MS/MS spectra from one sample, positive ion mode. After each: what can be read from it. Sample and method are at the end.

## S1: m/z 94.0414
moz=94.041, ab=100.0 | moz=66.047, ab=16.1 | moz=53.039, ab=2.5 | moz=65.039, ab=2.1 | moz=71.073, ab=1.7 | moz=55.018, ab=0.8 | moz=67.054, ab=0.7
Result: Mass differences fit CO to 66.047. Low-mass fragments fit 65.039 C5H5+, 53.039 C4H5+. No formula scored well. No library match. Eluted at 5.5 min. Energy setting: 32.

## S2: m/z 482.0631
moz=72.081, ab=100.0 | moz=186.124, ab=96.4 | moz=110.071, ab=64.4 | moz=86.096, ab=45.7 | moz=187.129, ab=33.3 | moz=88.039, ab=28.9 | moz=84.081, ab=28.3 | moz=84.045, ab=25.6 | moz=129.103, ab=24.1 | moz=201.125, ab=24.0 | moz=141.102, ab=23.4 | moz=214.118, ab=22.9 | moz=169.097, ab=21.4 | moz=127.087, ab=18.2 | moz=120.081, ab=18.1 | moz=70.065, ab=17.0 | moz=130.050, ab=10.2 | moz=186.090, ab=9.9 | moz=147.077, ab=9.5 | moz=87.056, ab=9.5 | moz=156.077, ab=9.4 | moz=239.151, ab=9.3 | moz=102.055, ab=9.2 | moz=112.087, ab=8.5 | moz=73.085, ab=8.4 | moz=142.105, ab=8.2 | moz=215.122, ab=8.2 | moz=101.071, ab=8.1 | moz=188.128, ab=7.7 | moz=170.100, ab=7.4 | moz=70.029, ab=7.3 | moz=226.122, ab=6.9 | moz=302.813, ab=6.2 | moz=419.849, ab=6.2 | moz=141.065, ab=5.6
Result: Low-mass fragments fit 169.097 C8H13N2O2+, 156.077 C6H10N3O2+, 147.077 C5H11N2O3+, 141.102 C7H13N2O+, 130.050 C5H8NO3+, 129.103 C6H13N2O+, 127.087 C6H11N2O+, 120.081 C8H10N+, 112.087 C5H10N3+, 110.071 C5H8N3+, 102.055 C4H8NO2+, 101.071 C4H9N2O+, 88.039 C3H6NO2+, 87.056 C3H7N2O+, 86.096 C5H12N+, 84.081 C5H10N+, 84.045 C4H6NO+, 72.081 C4H10N+, 70.065 C4H8N+, 70.029 C3H4NO+. Possible markers: 120.081 (phenylalanine immonium), 110.071 (histidine immonium), 86.096 (leucine or isoleucine immonium). No formula scored well. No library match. The spectrum may be mixed. Eluted at 5.8 min. Energy setting: 32.

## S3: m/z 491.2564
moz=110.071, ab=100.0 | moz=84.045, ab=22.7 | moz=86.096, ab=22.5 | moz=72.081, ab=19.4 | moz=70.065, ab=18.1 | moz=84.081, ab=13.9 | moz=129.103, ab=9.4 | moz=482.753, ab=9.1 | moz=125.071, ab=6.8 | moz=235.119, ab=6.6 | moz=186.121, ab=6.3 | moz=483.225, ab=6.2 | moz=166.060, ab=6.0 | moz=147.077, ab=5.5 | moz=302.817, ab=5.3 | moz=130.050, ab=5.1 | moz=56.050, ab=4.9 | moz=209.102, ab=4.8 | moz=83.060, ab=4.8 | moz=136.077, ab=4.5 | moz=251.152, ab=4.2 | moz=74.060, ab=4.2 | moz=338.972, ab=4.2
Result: Low-mass fragments fit 147.077 C5H11N2O3+, 130.050 C5H8NO3+, 129.103 C6H13N2O+, 125.071 C6H9N2O+, 110.071 C5H8N3+, 86.096 C5H12N+, 84.081 C5H10N+, 84.045 C4H6NO+, 72.081 C4H10N+, 70.065 C4H8N+. Possible markers: 110.071 (histidine immonium), 86.096 (leucine or isoleucine immonium), 84.045 (glutamate or glutamine fragment). No formula scored well. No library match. The spectrum may be mixed. Eluted at 5.8 min. Energy setting: 32.

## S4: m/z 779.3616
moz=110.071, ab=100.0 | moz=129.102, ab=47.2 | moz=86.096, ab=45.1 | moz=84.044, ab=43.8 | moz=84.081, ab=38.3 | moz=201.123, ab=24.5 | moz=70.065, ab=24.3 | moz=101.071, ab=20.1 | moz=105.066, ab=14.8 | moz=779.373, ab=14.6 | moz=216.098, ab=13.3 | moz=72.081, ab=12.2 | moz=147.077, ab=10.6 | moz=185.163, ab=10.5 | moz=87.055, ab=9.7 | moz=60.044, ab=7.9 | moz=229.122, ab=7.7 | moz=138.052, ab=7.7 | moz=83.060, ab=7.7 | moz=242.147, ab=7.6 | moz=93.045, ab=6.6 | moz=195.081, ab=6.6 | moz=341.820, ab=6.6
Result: Low-mass fragments fit 129.102 C6H13N2O+, 110.071 C5H8N3+, 105.066 C3H9N2O2+, 101.071 C4H9N2O+, 93.045 C5H5N2+, 87.055 C3H7N2O+, 86.096 C5H12N+, 84.081 C5H10N+, 84.044 C4H6NO+, 83.060 C4H7N2+, 72.081 C4H10N+, 70.065 C4H8N+, 60.044 C2H6NO+. Possible markers: 110.071 (histidine immonium), 86.096 (leucine or isoleucine immonium), 84.081 (lysine or pipecolate immonium). No formula scored well. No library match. The spectrum may be mixed. Eluted at 5.6 min. Energy setting: 32.

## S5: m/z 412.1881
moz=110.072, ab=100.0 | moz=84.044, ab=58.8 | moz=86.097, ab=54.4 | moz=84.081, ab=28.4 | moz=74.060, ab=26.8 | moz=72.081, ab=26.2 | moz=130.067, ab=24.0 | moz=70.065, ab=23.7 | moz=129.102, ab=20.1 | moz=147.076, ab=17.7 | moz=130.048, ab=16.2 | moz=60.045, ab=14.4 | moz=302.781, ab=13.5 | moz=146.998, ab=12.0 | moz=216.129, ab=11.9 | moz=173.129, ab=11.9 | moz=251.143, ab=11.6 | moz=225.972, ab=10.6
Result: Low-mass fragments fit 147.076 C5H11N2O3+, 129.102 C6H13N2O+, 110.072 C5H8N3+, 86.097 C5H12N+, 84.081 C5H10N+, 84.044 C4H6NO+, 74.060 C3H8NO+, 70.065 C4H8N+, 60.045 C2H6NO+. Possible markers: 110.072 (histidine immonium), 86.097 (leucine or isoleucine immonium), 84.081 (lysine or pipecolate immonium). Formula candidates: C17H31N3NaO5S+ (80% of fragment height). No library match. Eluted at 5.6 min. Energy setting: 32.

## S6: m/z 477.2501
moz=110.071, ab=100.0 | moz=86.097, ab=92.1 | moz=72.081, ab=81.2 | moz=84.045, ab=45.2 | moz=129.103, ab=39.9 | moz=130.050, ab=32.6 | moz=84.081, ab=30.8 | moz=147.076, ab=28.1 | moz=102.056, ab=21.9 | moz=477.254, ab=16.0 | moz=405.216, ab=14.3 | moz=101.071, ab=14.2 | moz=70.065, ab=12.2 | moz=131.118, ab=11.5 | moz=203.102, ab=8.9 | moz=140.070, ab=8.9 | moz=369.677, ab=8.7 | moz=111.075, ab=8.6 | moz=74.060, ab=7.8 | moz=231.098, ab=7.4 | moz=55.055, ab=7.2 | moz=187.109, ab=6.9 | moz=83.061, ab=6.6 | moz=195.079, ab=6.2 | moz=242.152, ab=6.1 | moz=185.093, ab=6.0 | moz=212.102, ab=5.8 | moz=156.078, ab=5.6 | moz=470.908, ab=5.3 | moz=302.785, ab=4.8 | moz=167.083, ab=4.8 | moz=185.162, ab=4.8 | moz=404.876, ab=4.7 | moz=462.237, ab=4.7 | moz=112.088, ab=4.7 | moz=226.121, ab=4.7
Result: Low-mass fragments fit 147.076 C5H11N2O3+, 131.118 C6H15N2O+, 130.050 C5H8NO3+, 129.103 C6H13N2O+, 110.071 C5H8N3+, 102.056 C4H8NO2+, 101.071 C4H9N2O+, 86.097 C5H12N+, 84.081 C5H10N+, 84.045 C4H6NO+, 83.061 C4H7N2+, 74.060 C3H8NO+, 72.081 C4H10N+, 70.065 C4H8N+, 55.055 C4H7+. Possible markers: 110.071 (histidine immonium), 86.097 (leucine or isoleucine immonium), 84.081 (lysine or pipecolate immonium). No formula scored well. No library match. The spectrum may be mixed. Eluted at 5.4 min. Energy setting: 32.

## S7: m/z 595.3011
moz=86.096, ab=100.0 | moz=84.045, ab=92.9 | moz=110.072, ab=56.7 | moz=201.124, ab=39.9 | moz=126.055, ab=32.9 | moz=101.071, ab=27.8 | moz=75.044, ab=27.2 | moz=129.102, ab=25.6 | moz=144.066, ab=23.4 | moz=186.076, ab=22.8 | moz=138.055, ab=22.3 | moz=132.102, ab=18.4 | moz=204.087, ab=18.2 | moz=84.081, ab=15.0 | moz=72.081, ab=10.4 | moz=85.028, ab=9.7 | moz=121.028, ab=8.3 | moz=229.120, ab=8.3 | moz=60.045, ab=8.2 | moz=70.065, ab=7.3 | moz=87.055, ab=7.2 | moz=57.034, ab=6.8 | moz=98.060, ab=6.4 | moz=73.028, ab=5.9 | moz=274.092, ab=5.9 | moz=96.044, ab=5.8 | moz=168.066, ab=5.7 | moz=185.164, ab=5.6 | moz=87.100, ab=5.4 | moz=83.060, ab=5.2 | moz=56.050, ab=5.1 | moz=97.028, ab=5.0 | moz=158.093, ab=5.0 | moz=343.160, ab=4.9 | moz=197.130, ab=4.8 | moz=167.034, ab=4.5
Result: Low-mass fragments fit 144.066 C6H10NO3+, 138.055 C7H8NO2+, 132.102 C6H14NO2+, 129.102 C6H13N2O+, 126.055 C6H8NO2+, 110.072 C5H8N3+, 101.071 C4H9N2O+, 98.060 C5H8NO+, 97.028 C5H5O2+, 96.044 C5H6NO+, 87.055 C3H7N2O+, 86.096 C5H12N+, 85.028 C4H5O2+, 84.081 C5H10N+, 84.045 C4H6NO+, 83.060 C4H7N2+, 75.044 C3H7O2+, 73.028 C3H5O2+, 72.081 C4H10N+, 70.065 C4H8N+, 60.045 C2H6NO+, 57.034 C3H5O+, 56.050 C3H6N+. Possible markers: 110.072 (histidine immonium), 86.096 (leucine or isoleucine immonium), 84.081 (lysine or pipecolate immonium). No formula scored well. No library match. Eluted at 5.6 min. Energy setting: 32.

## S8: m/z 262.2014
moz=116.071, ab=100.0, assignment=C5H10NO2+ | moz=120.081, ab=90.4, assignment=C8H10N+ | moz=70.065, ab=10.2, assignment=C4H8N+ | moz=262.202, ab=5.0, assignment=C13H28NO4+ (precursor)
Result: Likely formula C13H27NO4 ([M+H]+, ion C13H28NO4+). Class: Carboxylic acids and derivatives. Eluted at 5.7 min. Energy setting: 32.

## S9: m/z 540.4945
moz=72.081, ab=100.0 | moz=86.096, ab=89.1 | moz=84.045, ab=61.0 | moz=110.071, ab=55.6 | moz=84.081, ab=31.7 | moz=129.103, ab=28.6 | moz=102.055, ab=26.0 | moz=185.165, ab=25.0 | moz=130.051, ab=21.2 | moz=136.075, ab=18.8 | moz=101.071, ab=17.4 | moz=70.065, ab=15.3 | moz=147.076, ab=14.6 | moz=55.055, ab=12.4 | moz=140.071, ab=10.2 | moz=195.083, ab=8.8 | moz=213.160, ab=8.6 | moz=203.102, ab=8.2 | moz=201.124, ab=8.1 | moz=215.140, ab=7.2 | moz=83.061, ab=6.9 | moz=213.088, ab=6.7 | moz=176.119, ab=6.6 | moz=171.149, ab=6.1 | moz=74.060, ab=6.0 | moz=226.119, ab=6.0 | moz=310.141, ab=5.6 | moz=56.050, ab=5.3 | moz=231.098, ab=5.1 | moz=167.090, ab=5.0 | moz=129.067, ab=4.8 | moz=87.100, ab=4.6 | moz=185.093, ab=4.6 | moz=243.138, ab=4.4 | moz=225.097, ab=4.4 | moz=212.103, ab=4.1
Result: Low-mass fragments fit 171.149 C9H19N2O+, 147.076 C5H11N2O3+, 140.071 C7H10NO2+, 129.103 C6H13N2O+, 110.071 C5H8N3+, 102.055 C4H8NO2+, 101.071 C4H9N2O+, 86.096 C5H12N+, 84.081 C5H10N+, 84.045 C4H6NO+, 83.061 C4H7N2+, 74.060 C3H8NO+, 72.081 C4H10N+, 70.065 C4H8N+, 55.055 C4H7+. Possible markers: 110.071 (histidine immonium), 86.096 (leucine or isoleucine immonium), 84.081 (lysine or pipecolate immonium). No formula scored well. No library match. The spectrum may be mixed. Eluted at 5.7 min. Energy setting: 32.

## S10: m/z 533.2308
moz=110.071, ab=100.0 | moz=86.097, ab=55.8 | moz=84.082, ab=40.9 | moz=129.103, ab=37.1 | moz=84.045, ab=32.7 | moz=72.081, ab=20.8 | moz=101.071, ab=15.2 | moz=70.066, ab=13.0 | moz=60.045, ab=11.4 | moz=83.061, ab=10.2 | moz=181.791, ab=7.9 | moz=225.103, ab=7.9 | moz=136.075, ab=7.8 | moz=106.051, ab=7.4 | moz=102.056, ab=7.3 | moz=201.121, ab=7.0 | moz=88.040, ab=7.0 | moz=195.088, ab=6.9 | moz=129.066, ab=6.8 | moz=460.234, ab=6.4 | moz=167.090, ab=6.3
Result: Low-mass fragments fit 129.103 C6H13N2O+, 129.066 C5H9N2O2+, 110.071 C5H8N3+, 102.056 C4H8NO2+, 101.071 C4H9N2O+, 86.097 C5H12N+, 84.045 C4H6NO+, 83.061 C4H7N2+, 72.081 C4H10N+, 70.066 C4H8N+, 60.045 C2H6NO+. Possible markers: 110.071 (histidine immonium), 86.097 (leucine or isoleucine immonium), 84.045 (glutamate or glutamine fragment). No formula scored well. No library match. The spectrum may be mixed. Eluted at 5.5 min. Energy setting: 32.

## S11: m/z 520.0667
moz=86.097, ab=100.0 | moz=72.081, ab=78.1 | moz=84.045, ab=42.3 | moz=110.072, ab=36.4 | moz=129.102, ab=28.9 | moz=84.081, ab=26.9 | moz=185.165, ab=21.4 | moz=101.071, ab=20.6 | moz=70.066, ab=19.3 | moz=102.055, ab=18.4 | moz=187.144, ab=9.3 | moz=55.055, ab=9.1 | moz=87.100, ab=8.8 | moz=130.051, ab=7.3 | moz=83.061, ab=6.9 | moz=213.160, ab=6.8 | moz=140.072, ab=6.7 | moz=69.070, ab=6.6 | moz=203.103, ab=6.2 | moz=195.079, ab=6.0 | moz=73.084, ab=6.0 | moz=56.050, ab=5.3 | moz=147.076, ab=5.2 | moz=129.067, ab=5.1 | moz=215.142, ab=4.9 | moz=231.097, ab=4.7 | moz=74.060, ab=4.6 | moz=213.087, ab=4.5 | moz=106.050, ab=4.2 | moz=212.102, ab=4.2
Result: Low-mass fragments fit 147.076 C5H11N2O3+, 129.102 C6H13N2O+, 110.072 C5H8N3+, 102.055 C4H8NO2+, 101.071 C4H9N2O+, 86.097 C5H12N+, 84.081 C5H10N+, 84.045 C4H6NO+, 83.061 C4H7N2+, 72.081 C4H10N+, 70.066 C4H8N+, 69.070 C5H9+, 56.050 C3H6N+, 55.055 C4H7+. Possible markers: 110.072 (histidine immonium), 86.097 (leucine or isoleucine immonium), 84.081 (lysine or pipecolate immonium). No formula scored well. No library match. The spectrum may be mixed. Eluted at 5.8 min. Energy setting: 32.

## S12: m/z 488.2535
moz=110.071, ab=100.0, assignment=C5H8N3+ | moz=86.096, ab=70.1, assignment=C5H12N+ | moz=84.081, ab=55.9, assignment=C5H10N+ | moz=84.045, ab=55.8, assignment=C4H6NO+ | moz=129.102, ab=55.1, assignment=C6H13N2O+ | moz=70.065, ab=47.8, assignment=C4H8N+ | moz=74.060, ab=41.2, assignment=C3H8NO+ | moz=88.039, ab=26.5, assignment=C3H6NO2+ | moz=72.081, ab=24.4, assignment=C4H10N+ | moz=101.071, ab=22.1, assignment=C4H9N2O+ | moz=161.092, ab=21.2, assignment=C6H13N2O3+ | moz=147.077, ab=20.0, assignment=C5H11N2O3+ | moz=116.071, ab=17.3, assignment=C5H10NO2+ | moz=130.051, ab=16.8, assignment=C5H8NO3+ | moz=173.129, ab=15.5, assignment=C8H17N2O2+ | moz=60.045, ab=14.3, assignment=C2H6NO+ | moz=106.051, ab=13.2, assignment=C3H8NO3+ | moz=102.055, ab=12.7, assignment=C4H8NO2+ | moz=133.061, ab=12.5, assignment=C4H9N2O3+ | moz=143.081, ab=12.3, assignment=C6H11N2O2+ | moz=189.086, ab=11.2 | moz=56.050, ab=10.6, assignment=C3H6N+ | moz=244.090, ab=10.2, assignment=C13H14N3S+ | moz=136.077, ab=10.0, assignment=C8H10NO+ | moz=483.248, ab=9.2 | moz=155.095, ab=8.9 | moz=141.103, ab=8.2, assignment=C7H13N2O+ | moz=302.759, ab=8.0 | moz=315.196, ab=7.9 | moz=145.062, ab=7.5, assignment=C5H9N2O3+ | moz=420.218, ab=7.2, assignment=C18H34N3O6S+ loss of C3H4N2 | moz=483.588, ab=7.0 | moz=130.087, ab=7.0, assignment=C6H12NO2+ | moz=483.927, ab=7.0 | moz=468.745, ab=6.9 | moz=249.097, ab=6.7
Result: Best ion formula, uncertain: C21H38N5O6S+. This spectrum alone may not be enough to confirm it. The spectrum may be mixed. Eluted at 5.4 min. Energy setting: 32.

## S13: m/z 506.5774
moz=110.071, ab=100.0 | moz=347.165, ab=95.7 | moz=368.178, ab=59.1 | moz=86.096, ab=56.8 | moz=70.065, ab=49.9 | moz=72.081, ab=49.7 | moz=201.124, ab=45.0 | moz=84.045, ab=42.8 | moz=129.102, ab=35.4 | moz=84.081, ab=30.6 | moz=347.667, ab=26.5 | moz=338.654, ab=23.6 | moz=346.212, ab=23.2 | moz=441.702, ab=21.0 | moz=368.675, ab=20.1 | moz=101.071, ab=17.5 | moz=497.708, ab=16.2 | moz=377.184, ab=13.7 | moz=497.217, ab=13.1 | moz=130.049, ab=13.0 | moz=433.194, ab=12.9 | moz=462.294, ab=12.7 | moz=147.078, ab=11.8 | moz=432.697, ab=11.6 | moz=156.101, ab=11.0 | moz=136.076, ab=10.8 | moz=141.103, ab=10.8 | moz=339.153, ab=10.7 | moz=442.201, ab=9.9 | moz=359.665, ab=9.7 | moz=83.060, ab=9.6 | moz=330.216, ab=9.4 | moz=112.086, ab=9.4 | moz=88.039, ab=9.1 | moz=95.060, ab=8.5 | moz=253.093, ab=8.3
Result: Low-mass fragments fit 136.076 C8H10NO+, 129.102 C6H13N2O+, 112.086 C5H10N3+, 110.071 C5H8N3+, 101.071 C4H9N2O+, 88.039 C3H6NO2+, 86.096 C5H12N+, 84.081 C5H10N+, 84.045 C4H6NO+, 83.060 C4H7N2+, 72.081 C4H10N+, 70.065 C4H8N+. Possible markers: 110.071 (histidine immonium), 86.096 (leucine or isoleucine immonium), 84.081 (lysine or pipecolate immonium). No formula scored well. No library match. The spectrum may be mixed. Eluted at 5.6 min. Energy setting: 32.

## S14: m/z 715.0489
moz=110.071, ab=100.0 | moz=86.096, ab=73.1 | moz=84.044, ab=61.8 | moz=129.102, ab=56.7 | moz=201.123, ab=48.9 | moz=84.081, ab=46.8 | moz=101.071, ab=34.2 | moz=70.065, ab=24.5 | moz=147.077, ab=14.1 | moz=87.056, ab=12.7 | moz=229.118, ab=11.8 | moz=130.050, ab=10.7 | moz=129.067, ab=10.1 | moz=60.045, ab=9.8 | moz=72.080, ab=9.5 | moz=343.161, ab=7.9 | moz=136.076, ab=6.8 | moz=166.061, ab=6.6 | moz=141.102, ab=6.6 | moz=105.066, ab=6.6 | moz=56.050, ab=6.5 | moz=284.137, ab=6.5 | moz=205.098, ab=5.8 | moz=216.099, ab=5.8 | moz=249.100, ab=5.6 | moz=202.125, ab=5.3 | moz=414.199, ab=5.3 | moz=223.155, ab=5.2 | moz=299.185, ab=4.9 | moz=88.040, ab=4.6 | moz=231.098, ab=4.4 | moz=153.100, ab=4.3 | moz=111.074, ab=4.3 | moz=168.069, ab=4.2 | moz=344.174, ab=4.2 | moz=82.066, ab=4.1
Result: Low-mass fragments fit 147.077 C5H11N2O3+, 136.076 C8H10NO+, 130.050 C5H8NO3+, 129.102 C6H13N2O+, 129.067 C5H9N2O2+, 110.071 C5H8N3+, 105.066 C3H9N2O2+, 101.071 C4H9N2O+, 87.056 C3H7N2O+, 86.096 C5H12N+, 84.081 C5H10N+, 84.044 C4H6NO+, 72.080 C4H10N+, 70.065 C4H8N+, 60.045 C2H6NO+, 56.050 C3H6N+. Possible markers: 110.071 (histidine immonium), 86.096 (leucine or isoleucine immonium), 84.081 (lysine or pipecolate immonium). No formula scored well. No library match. Eluted at 5.7 min. Energy setting: 32.

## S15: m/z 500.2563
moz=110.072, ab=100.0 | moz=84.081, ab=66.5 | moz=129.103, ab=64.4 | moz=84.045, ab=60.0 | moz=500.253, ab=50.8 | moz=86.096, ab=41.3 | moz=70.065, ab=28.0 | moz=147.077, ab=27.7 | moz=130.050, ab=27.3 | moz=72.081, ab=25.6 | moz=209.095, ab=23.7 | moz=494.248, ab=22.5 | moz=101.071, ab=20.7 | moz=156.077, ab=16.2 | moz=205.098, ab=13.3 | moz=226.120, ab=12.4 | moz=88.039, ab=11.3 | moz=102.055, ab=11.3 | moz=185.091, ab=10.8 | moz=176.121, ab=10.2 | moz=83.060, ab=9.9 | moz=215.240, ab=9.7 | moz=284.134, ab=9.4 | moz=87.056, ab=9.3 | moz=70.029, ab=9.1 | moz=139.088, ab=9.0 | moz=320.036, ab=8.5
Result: Low-mass fragments fit 156.077 C6H10N3O2+, 147.077 C5H11N2O3+, 130.050 C5H8NO3+, 129.103 C6H13N2O+, 110.072 C5H8N3+, 102.055 C4H8NO2+, 101.071 C4H9N2O+, 88.039 C3H6NO2+, 87.056 C3H7N2O+, 86.096 C5H12N+, 84.081 C5H10N+, 84.045 C4H6NO+, 83.060 C4H7N2+, 72.081 C4H10N+, 70.065 C4H8N+, 70.029 C3H4NO+. Possible markers: 110.072 (histidine immonium), 86.096 (leucine or isoleucine immonium), 84.081 (lysine or pipecolate immonium). No formula scored well. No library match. Eluted at 5.5 min. Energy setting: 32.

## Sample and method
Instrument: Thermo Q Exactive HF-X Orbitrap
Preparation in this study: Seminal plasma (50 µL) extracted with methanol containing tryptophan-d5, dried, reconstituted in water-methanol; reversed-phase UPLC HSS T3 C18, Q Exactive HF-X Orbitrap.
Sample: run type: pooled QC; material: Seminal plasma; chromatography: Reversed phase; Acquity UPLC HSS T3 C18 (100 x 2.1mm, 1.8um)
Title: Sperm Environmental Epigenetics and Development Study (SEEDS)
